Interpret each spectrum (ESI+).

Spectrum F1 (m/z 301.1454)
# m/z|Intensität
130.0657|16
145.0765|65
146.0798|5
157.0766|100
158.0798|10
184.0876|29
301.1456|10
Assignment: Ion C19H17N4+, likely [M+H]+ of C19H16N4; structure open. Elutes at 534 s.
Peak formulas, by exact mass: 301.1456 = C19H17N4+ (precursor) | 184.0876 = C11H10N3+ (C8H7N lost) | 157.0766 = C10H9N2+ (C9H8N2 lost) | 145.0765 = C9H9N2+ (C10H8N2 lost) | 130.0657 = C9H8N+ (C10H9N3 lost)

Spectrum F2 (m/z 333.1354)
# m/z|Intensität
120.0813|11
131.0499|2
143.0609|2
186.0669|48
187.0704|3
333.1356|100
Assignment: Candidate ion formulas, none certain: C19H17N4O2+ 0.63. The first would be C19H16N4O2 as [M+H]+. Assuming C19H17N4O2+: fragments: 186.0669 C10H8N3O+, 143.0609 C9H7N2+, 131.0499 C9H7O+, 120.0813 C8H10N+. Elutes at 522 s.

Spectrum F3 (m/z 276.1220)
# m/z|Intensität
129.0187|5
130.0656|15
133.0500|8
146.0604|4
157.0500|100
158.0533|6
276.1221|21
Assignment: Best ion formula, uncertain: C13H19NNaO4+. Elutes at 531 s.
Peak formulas, by exact mass: 276.1221 = C13H19NNaO4+ (precursor) | 157.0500 = C7H9O4+ (C6H10NNa lost) | 146.0604 = C9H8NO+ (C4H11NaO3 lost) | 133.0500 = C5H9O4+ (C8H10NNa lost) | 130.0656 = C9H8N+ (C4H11NaO4 lost) | 129.0187 = C5H5O4+ (C8H14NNa lost)

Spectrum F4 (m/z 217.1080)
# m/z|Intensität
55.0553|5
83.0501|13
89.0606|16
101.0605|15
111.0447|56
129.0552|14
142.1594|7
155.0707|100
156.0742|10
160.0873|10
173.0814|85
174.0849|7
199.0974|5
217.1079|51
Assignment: [M+H]+ of C10H16O5; best candidate, uncertain: Lactone G (AA-DEG), O=C1CCCCC(=O)OCCOCCO1. Elutes at 452 s.
Peak formulas, by exact mass: 217.1079 = C10H17O5+ (precursor) | 199.0974 = C10H15O4+ (H2O lost) | 173.0814 = C8H13O4+ (C2H4O lost) | 155.0707 = C8H11O3+ (C2H6O2 lost) | 129.0552 = C6H9O3+ (C4H8O2 lost) | 111.0447 = C6H7O2+ (C4H10O3 lost) | 101.0605 = C5H9O2+ (C5H8O3 lost) | 89.0606 = C4H9O2+ (C6H8O3 lost) | 83.0501 = C5H7O+ (C5H10O4 lost) | 55.0553 = C4H7+ (C6H10O5 lost)
Chance of each structure for C10H16O5 [M+H]+: 0.62 Lactone G (AA-DEG), O=C1CCCCC(=O)OCCOCCO1 | 0.38 other

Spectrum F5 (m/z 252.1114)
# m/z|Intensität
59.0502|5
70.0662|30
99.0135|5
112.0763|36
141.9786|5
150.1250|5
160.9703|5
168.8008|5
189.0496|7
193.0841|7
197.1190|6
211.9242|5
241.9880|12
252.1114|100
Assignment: Composition C13H15N3NaO+; not identified further. This ion alone may not settle the call. Elutes at 448 s.

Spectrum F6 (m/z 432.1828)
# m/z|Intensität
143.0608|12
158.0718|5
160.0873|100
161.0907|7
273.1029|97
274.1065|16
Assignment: Small ions: 160.0873 C9H10N3+, 143.0608 C9H7N2+. Candidate ion formulas, none certain: C19H26N7O3S+ 0.14. Elutes at 504 s.

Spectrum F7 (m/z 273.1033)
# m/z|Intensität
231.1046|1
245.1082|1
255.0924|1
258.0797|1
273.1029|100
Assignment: Ion C18H13N2O+, likely [M+H]+ of C18H12N2O; structure open. Elutes at 516 s.
Peak formulas, by exact mass: 273.1029 = C18H13N2O+ (precursor) | 258.0797 = C17H10N2O+• | 255.0924 = C18H11N2+ (H2O lost) | 245.1082 = C17H13N2+ (CO lost) | 231.1046 = C17H13N+•
Chance of each structure for C18H12N2O [M+H]+: 0.24 5,7-dihydroindolo[2,3-b]carbazol-6-ol, Oc1c2[nH]c3ccccc3c2cc2c1[nH]c1ccccc12 | 0.22 11,12-dihydroindolo[2,3-a]carbazol-5-ol, Oc1cc2c3ccccc3[nH]c2c2[nH]c3ccccc3c12 | 0.14 O=C1C2=C3Nc4ccccc4C3C=CN2c2ccccc21 | 0.05 3-(quinolin-8-ylmethylidene)-1H-indol-2-one, O=C1Nc2ccccc2C1=Cc1cccc2cccnc12 | 0.35 other

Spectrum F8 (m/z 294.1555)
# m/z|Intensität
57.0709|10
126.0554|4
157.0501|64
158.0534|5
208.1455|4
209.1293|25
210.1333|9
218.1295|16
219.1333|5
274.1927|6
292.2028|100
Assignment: Composition C12H24NO7+; not identified further. Elutes at 507 s.

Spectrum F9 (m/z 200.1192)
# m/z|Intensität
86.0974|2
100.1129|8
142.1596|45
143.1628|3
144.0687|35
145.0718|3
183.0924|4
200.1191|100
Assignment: Composition C12H14N3+; not identified further. Elutes at 437 s.

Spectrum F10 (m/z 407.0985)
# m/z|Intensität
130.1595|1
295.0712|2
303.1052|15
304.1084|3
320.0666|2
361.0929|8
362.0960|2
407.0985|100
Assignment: Neutral losses: CH2O2 to 361.0929. Small ions: 130.1595 C8H20N+. Elutes at 481 s.

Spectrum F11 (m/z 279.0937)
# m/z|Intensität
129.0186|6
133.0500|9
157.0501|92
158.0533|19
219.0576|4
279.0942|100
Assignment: Best ion formula, uncertain: C18H16OP+. Some main peaks are unassigned, so the spectrum may be mixed. Elutes at 457 s.

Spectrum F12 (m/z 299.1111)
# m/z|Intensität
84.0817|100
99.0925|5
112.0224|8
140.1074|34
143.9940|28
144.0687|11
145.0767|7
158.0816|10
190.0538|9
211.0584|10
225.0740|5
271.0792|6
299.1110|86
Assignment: Small ions: 158.0816 C7H12NO3+, 145.0767 C9H9N2+, 140.1074 C8H14NO+, 99.0925 C5H11N2+. Elutes at 441 s.

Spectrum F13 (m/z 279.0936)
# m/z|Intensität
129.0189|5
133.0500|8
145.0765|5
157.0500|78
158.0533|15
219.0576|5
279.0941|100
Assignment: Best ion formula, uncertain: C18H16OP+. Elutes at 511 s.

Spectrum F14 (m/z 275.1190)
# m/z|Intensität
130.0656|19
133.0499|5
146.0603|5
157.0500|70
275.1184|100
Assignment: Small ions: 130.0656 C9H8N+. Possible markers: 130.0656 (indole methylene). Elutes at 527 s.

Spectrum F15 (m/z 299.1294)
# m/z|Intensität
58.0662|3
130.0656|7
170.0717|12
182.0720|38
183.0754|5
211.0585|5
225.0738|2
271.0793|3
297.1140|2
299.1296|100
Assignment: Best ion formula, uncertain: C19H15N4+. Elutes at 517 s.
Peak formulas, by exact mass: 299.1296 = C19H15N4+ (precursor) | 182.0720 = C11H8N3+ (C8H7N lost) | 170.0717 = C10H8N3+ (C9H7N lost) | 130.0656 = C9H8N+ (C10H7N3 lost)

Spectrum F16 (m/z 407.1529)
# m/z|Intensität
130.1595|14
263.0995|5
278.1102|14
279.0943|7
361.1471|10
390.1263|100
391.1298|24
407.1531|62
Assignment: Neutral losses: NH3 to 390.1263, C5H7NO3 to 278.1102. Small ions: 130.1595 C8H20N+. Elutes at 439 s.

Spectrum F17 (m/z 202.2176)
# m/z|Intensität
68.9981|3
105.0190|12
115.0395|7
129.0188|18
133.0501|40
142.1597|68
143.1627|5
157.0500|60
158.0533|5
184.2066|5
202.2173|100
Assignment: Ion C12H28NO+, likely [M+H]+ of C12H27NO; structure open. Elutes at 487 s.

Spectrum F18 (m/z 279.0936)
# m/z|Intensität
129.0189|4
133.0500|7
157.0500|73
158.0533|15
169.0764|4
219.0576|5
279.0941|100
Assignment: Best ion formula, uncertain: C18H16OP+. Elutes at 532 s.

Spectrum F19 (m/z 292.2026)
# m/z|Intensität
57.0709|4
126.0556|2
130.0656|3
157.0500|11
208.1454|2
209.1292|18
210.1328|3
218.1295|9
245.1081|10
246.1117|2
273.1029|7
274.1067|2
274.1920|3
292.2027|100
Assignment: Ion C16H26N3O2+, likely [M+H]+ of C16H25N3O2; structure open. Elutes at 507 s.
Peak formulas, by exact mass: 292.2027 = C16H26N3O2+ (precursor) | 274.1920 = C16H24N3O+ (H2O lost) | 218.1295 = C12H16N3O+ (C4H10O lost) | 209.1292 = C11H17N2O2+ (C5H9N lost) | 208.1454 = C11H18N3O+ (C5H8O lost) | 130.0656 = C9H8N+ (C7H18N2O2 lost) | 126.0556 = C6H8NO2+ (C10H18N2 lost) | 57.0709 = C4H9+
Chance of each structure for C16H25N3O2 [M+H]+: 0.15 Cc1cnc(NC(=O)C(C)(C)C)cc1NC(=O)C(C)(C)C (in silico) | 0.08 Cc1cc(NC(=O)C(C)(C)C)ncc1NC(=O)C(C)(C)C | 0.77 other

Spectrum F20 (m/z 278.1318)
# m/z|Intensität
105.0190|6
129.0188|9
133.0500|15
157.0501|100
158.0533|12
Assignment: [M+H]+ of C12H20O7; best candidate, uncertain: Triethyl citrate, CCOC(=O)CC(O)(CC(=O)OCC)C(=O)OCC. The selected precursor is its M+1 isotope peak. Elutes at 461 s.

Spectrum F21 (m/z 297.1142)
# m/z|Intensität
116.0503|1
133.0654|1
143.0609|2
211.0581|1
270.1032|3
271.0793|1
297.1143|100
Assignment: Neutral losses: HCN to 270.1032. Small ions: 143.0609 C9H7N2+, 116.0503 C8H6N+. Elutes at 534 s.

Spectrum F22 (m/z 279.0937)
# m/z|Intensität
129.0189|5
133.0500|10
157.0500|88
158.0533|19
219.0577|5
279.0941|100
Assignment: Best ion formula, uncertain: C18H16OP+. Some main peaks are unassigned, so the spectrum may be mixed. Elutes at 435 s.

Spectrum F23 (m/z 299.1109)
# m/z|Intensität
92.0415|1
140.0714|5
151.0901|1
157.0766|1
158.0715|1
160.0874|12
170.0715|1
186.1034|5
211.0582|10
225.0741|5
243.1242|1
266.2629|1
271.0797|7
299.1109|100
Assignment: Likely Triethyl citrate, CCOC(=O)CC(O)(CC(=O)OCC)C(=O)OCC (C12H20O7, [M+Na]+). Class: Carboxylic acids and derivatives. Elutes at 473 s.
Peak formulas, by exact mass: 299.1109 = C12H20NaO7+ (precursor) | 271.0797 = C10H16NaO7+ (C2H4 lost) | 225.0741 = C9H14NaO5+ (C3H6O2 lost) | 211.0582 = C8H12NaO5+ (C4H8O2 lost)
Chance of each structure for C12H20O7 [M+Na]+: 0.73 Triethyl citrate, CCOC(=O)CC(O)(CC(=O)OCC)C(=O)OCC | 0.27 other

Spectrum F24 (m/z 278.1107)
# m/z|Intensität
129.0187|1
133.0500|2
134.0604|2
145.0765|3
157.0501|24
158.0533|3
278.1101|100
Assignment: Small ions: 157.0501 C7H9O4+, 133.0500 C5H9O4+, 129.0187 C5H5O4+. Elutes at 484 s.

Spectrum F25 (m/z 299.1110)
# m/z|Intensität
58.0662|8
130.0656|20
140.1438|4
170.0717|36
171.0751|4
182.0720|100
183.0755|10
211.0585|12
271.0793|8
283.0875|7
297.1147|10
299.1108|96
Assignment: Composition C12H20NaO7+; not identified further. Elutes at 516 s.

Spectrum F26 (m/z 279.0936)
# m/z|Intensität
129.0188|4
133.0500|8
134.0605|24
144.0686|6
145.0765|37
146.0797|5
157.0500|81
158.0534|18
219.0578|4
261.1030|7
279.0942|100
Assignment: Best ion formula, uncertain: C18H16OP+. A better scan would help confirm this. Elutes at 479 s.

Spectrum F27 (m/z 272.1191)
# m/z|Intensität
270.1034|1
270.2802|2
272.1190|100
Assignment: Best ion formula, uncertain: C18H14N3+. A better scan would help confirm this. Elutes at 529 s.

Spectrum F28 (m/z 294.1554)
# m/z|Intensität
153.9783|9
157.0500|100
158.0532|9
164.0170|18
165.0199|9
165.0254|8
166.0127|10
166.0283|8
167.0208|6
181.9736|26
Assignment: Likely Triethyl citrate, CCOC(=O)CC(O)(CC(=O)OCC)C(=O)OCC (C12H20O7, [M+NH4]+). Class: Carboxylic acids and derivatives. A better scan would help confirm this. Elutes at 474 s.
Peak formulas, by exact mass: 157.0500 = C7H9O4+ (C5H15NO3 lost)
Chance of each structure for C12H20O7 [M+NH4]+: 0.83 Triethyl citrate, CCOC(=O)CC(O)(CC(=O)OCC)C(=O)OCC | 0.17 other

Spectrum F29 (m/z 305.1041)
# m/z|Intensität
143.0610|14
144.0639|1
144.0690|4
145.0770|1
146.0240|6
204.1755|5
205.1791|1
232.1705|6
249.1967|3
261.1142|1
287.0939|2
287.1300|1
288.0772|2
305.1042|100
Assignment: Ion C17H13N4O2+, likely [M+H]+ of C17H12N4O2; structure open. Elutes at 493 s.
Peak formulas, by exact mass: 305.1042 = C17H13N4O2+ (precursor) | 288.0772 = C17H10N3O2+ (NH3 lost) | 287.0939 = C17H11N4O+ (H2O lost) | 261.1142 = C16H13N4+ (CO2 lost) | 145.0770 = C9H9N2+ (C8H4N2O2 lost) | 144.0690 = C9H8N2+• | 143.0610 = C9H7N2+ (C8H6N2O2 lost)
Chance of each structure for C17H12N4O2 [M+H]+: 0.19 O=c1[nH]c2ccccc2c(=O)n1N=Cc1c[nH]c2ccccc12 | 0.14 O=c1[nH]c2ccccc2c(=O)n1Nc1ccc2ccccc2n1 (in silico) | 0.67 other

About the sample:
Organism or sample type: Homo sapiens
Acquired on: Q Exactive
Treatment: Propionate
Material: cultured cells
Time: 4 h
Title: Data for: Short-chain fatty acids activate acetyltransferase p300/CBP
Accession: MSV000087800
